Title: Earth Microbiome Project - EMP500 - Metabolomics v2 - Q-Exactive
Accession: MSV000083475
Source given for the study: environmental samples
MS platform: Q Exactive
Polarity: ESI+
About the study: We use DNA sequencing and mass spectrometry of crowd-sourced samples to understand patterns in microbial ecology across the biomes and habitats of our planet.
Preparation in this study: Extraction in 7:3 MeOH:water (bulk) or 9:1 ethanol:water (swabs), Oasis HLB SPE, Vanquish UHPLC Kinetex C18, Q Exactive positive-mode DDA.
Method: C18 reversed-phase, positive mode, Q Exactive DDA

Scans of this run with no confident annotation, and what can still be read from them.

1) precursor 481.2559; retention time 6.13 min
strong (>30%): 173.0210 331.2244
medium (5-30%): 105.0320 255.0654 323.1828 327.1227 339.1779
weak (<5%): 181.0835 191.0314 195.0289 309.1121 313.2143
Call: Tentative composition C22H42O9P+. This ion alone may not settle the call.

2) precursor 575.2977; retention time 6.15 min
strong (>30%): 349.1049 [C19H18NaO5+] 575.2982 [precursor]
medium (5-30%): 350.1127 [C19H19NaO5+•] 361.1049 [C20H18NaO5+] 379.1154 [C20H20NaO6+ loss of C13H24O] 403.1513 [C23H24NaO5+ loss of C10H20O2] 421.1608 439.1736 [C23H28NaO7+ loss of C10H16] 557.2858 [C33H42NaO6+ loss of H2O]
weak (<5%): 81.0701 [C6H9+] 95.0857 [C7H11+] 107.0856 137.0235 [C7H5O3+] 336.0963 419.1505 420.1547 451.1716 472.2213
Call: Tentative composition C33H44NaO7+.

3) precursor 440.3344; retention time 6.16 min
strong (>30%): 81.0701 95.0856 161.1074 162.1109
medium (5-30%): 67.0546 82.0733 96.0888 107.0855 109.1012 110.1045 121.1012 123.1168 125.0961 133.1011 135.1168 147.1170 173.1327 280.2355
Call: Small ions: 173.1327 C13H17+, 161.1074 C10H13N2+, 147.1170 C11H15+, 125.0961 C8H13O+, 123.1168 C9H15+, 109.1012 C8H13+, 107.0855 C8H11+, 95.0856 C7H11+, 81.0701 C6H9+, 67.0546 C5H7+.

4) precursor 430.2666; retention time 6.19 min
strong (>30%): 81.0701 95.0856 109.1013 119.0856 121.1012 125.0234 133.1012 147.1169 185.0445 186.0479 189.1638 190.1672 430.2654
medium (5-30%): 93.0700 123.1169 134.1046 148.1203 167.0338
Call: Ion formula C26H37O5+; adduct and structure open. The selected precursor is its M+1 isotope peak.

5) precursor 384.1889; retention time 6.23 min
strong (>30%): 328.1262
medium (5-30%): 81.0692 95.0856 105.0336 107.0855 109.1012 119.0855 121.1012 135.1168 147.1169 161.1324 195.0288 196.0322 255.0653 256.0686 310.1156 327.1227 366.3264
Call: Ion formula C23H27O5+; adduct and structure open. The selected precursor is its M+1 isotope peak.

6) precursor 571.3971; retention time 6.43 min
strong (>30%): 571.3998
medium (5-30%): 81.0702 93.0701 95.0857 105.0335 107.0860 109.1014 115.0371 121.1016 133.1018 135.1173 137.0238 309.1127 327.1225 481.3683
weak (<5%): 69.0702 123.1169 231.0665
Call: Small ions: 123.1169 C9H15+, 109.1014 C8H13+, 107.0860 C8H11+, 95.0857 C7H11+, 93.0701 C7H9+, 81.0702 C6H9+, 69.0702 C5H9+.

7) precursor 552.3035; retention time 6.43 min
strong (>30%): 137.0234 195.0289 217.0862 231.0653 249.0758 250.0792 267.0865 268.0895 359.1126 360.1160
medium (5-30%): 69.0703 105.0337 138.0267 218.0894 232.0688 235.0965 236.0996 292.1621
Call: Small ions: 69.0703 C5H9+.

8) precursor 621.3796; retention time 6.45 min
strong (>30%): 107.0855 [C8H11+] 135.1168 327.1228 [C19H19O5+]
medium (5-30%): 69.0702 [C5H9+] 71.0495 [C4H7O+] 81.0701 [C6H9+] 93.0700 [C7H9+] 95.0855 [C7H11+] 105.0336 [C7H5O+] 109.1014 [C8H13+] 119.0855 [C9H11+] 121.1013 123.1168 [C9H15+] 133.1012 147.1167 [C11H15+] 195.0286 [C9H7O5+] 255.0652 [C15H11O4+] 309.1114 [C19H17O4+]
Call: C38H53O7+; most likely C38H52O7 as [M+H]+. No structure assigned.

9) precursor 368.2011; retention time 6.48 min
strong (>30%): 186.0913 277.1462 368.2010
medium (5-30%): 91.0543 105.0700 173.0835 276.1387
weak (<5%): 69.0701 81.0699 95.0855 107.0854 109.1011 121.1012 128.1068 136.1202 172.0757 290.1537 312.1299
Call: Ranked ion formulas (unconfirmed): C26H26NO+ 0.88. Top candidate: [M+H]+ of C26H25NO. If C26H26NO+: assigned ions: 276.1387 C19H18NO+, 186.0913 C12H12NO+, 172.0757 C11H10NO+, 109.1011 C8H13+, 107.0854 C8H11+, 105.0700 C8H9+, 95.0855 C7H11+, 91.0543 C7H7+, 81.0699 C6H9+.

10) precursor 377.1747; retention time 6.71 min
strong (>30%): 105.0336 [C7H5O+] 195.0288 255.0653 [C15H11O4+ loss of C9H14]
medium (5-30%): 69.0702 [C5H9+] 123.1169 [C9H15+] 125.0209 169.0133 177.0182 [C9H5O4+] 207.0288 267.0653 [C16H11O4+ loss of C8H14] 295.0963 [C18H15O4+ loss of C6H10] 309.1119 [C19H17O4+ loss of C5H8] 321.1121 [C20H17O4+ loss of C4H8] 377.1753 [precursor]
weak (<5%): 81.0701 [C6H9+] 189.0181 229.0495 [C13H9O4+ loss of C11H16] 243.0655
Call: Ion formula C24H25O4+; adduct and structure open.

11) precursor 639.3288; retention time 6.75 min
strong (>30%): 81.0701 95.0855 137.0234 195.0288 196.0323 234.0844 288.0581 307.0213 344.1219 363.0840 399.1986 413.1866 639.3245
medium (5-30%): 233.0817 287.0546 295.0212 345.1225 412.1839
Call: Small ions: 95.0855 C7H11+, 81.0701 C6H9+.

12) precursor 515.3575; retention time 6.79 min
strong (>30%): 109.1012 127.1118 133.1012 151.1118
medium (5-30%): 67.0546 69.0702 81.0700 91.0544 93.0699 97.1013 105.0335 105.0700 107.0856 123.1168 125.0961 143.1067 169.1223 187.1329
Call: Ranked ion formulas (unconfirmed): C28H51O8+ 0.84. Top candidate: [M+H]+ of C28H50O8. If C28H51O8+: peaks explained: 187.1329 C10H19O3+, 169.1223 C10H17O2+, 151.1118 C10H15O+, 143.1067 C8H15O2+, 127.1118 C8H15O+, 125.0961 C8H13O+, 123.1168 C9H15+, 109.1012 C8H13+, 107.0856 C8H11+, 105.0700 C8H9+, 105.0335 C7H5O+, 97.1013 C7H13+, 93.0699 C7H9+, 91.0544 C7H7+, 81.0700 C6H9+, 69.0702 C5H9+, 67.0546 C5H7+.

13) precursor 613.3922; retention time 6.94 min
strong (>30%): 409.2560 [C21H38NaO6+] 613.3921 [precursor]
medium (5-30%): 109.1010 [C8H13+] 127.1115 [C8H15O+] 209.1149 [C10H18NaO3+] 223.1308 [C11H20NaO3+] 227.1255 [C10H20NaO4+] 311.1471 [C14H24NaO6+] 413.2505 [C20H38NaO7+]
weak (<5%): 81.0700 133.1009
Call: Tentative composition C31H58NaO10+. This ion alone may not settle the call.

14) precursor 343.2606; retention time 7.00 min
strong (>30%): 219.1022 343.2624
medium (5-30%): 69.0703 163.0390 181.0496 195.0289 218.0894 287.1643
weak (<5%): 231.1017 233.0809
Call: Ion formula C21H36NaO2+; adduct and structure open. This ion alone may not settle the call. Some main peaks are unassigned, so the spectrum may be mixed.

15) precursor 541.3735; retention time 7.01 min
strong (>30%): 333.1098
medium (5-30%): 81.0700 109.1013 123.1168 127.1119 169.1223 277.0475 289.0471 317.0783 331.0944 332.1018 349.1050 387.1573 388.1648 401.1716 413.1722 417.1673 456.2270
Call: Tentative composition C30H53O8+. Some main peaks are unassigned, so the spectrum may be mixed.

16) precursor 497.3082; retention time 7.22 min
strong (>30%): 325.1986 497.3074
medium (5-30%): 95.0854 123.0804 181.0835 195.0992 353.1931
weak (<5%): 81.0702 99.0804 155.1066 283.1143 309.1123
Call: Ranked ion formulas (unconfirmed): C25H46NaO8+ 0.28. Small ions: 123.0804 C8H11O+, 99.0804 C6H11O+, 95.0854 C7H11+, 81.0702 C6H9+.

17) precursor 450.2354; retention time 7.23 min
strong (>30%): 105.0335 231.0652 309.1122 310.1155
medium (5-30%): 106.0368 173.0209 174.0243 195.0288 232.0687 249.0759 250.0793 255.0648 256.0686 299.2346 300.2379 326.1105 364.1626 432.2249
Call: Tentative composition C28H33O5+. The selected precursor is its M+1 isotope peak.

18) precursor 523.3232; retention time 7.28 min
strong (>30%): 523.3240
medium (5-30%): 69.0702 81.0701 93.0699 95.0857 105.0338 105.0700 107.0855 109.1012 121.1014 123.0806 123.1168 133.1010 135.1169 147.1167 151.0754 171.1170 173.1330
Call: Ranked ion formulas (unconfirmed): C24H47N2O10+ 0.27. Small ions: 173.1330 C13H17+, 171.1170 C13H15+, 151.0754 C9H11O2+, 147.1167 C11H15+, 123.1168 C9H15+, 123.0806 C8H11O+, 109.1012 C8H13+, 107.0855 C8H11+, 105.0700 C8H9+, 95.0857 C7H11+, 93.0699 C7H9+, 81.0701 C6H9+, 69.0702 C5H9+.

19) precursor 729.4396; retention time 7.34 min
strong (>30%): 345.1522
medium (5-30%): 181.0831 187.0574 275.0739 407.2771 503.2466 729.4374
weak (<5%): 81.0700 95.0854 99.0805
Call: No confident match or formula.

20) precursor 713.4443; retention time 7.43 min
strong (>30%): 329.1572 [C14H26NaO7+]
medium (5-30%): 259.0794 [C9H16NaO7+] 407.2769 [C22H40NaO5+] 487.2511 [C22H40NaO10+] 713.4446 [precursor]
weak (<5%): 171.0627 181.0836 [C8H14NaO3+]
Call: C36H66NaO12+; most likely C36H66O12 as [M+Na]+. No structure assigned. This ion alone may not settle the call.

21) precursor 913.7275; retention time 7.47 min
strong (>30%): 191.1430 [C13H19O+] 421.3465 [C30H45O+]
medium (5-30%): 95.0855 [C7H11+] 107.0856 [C8H11+] 109.1013 [C8H13+] 119.0854 [C9H11+] 121.1012 123.1168 [C9H15+] 133.1013 135.1167 147.1169 [C11H15+] 149.1326 [C11H17+] 161.1325 [C12H17+] 175.1483 [C13H19+] 215.1436 [C15H19O+] 231.2108 [C17H27+] 269.2262 [C20H29+] 439.3570 [C30H47O2+]
Call: Tentative composition C60H97O6+.

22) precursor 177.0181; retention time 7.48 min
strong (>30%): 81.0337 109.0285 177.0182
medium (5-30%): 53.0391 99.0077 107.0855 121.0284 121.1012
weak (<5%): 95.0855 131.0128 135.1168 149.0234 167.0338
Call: Ion formula C9H5O4+; adduct and structure open.

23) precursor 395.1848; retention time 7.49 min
strong (>30%): 105.0336 [C7H5O+] 217.0861 [C13H13O3+ loss of C11H14O2]
medium (5-30%): 95.0856 [C7H11+] 137.0598 [C8H9O2+] 175.0391 [C10H7O3+] 175.0753 [C11H11O2+] 219.1017 [C13H15O3+ loss of C11H12O2] 271.1329 [C17H19O3+ loss of C7H8O2] 273.1486 [C17H21O3+ loss of C7H6O2] 395.1858 [precursor]
weak (<5%): 81.0701 107.0855 109.1013 [C8H13+] 121.1011 135.1169 163.0390 [C9H7O3+] 177.0910 [C11H13O2+] 191.1065
Call: Tentative composition C24H27O5+.

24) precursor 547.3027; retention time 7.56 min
strong (>30%): 547.3015 [precursor]
medium (5-30%): 90.9768 337.1046 [C18H18NaO5+] 347.1615 [C21H24NaO3+] 355.1162 [C18H20NaO6+ loss of C14H24] 391.1887 [C23H28NaO4+ loss of C9H16O2] 459.2512 [C28H36NaO4+ loss of C4H8O2] 461.2299 [C27H34NaO5+ loss of C5H10O] 479.2408 [C27H36NaO6+ loss of C5H8]
weak (<5%): 81.0699 [C6H9+] 95.0853 [C7H11+] 105.0333 [C7H5O+] 123.0804 [C8H11O+] 141.0904 [C8H13O2+] 267.0617 309.1120 [C19H17O4+] 389.2449 [C25H34NaO2+ loss of C7H10O4] 443.2181 [C27H32NaO4+ loss of C5H12O2]
Call: Tentative composition C32H44NaO6+.

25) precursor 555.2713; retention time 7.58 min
strong (>30%): 95.0856 [C7H11+] 115.0754 [C6H11O2+] 123.0805 [C8H11O+] 141.0910 [C8H13O2+] 239.0890 [C10H16NaO5+] 555.2715 [precursor]
medium (5-30%): 69.0702 [C5H9+] 81.0701 [C6H9+] 97.0650 [C6H9O+] 99.0804 [C6H11O+] 363.0847 [C19H16NaO6+ loss of C14H24] 387.1566 [C23H24NaO4+ loss of C10H16O2] 487.2097 [C28H32NaO6+ loss of C5H8] 511.2819 [C32H40NaO4+ loss of CO2] 537.3538
weak (<5%): 93.0700 125.0961 159.1021 [C8H15O3+]
Call: Tentative composition C33H40NaO6+. This ion alone may not settle the call.
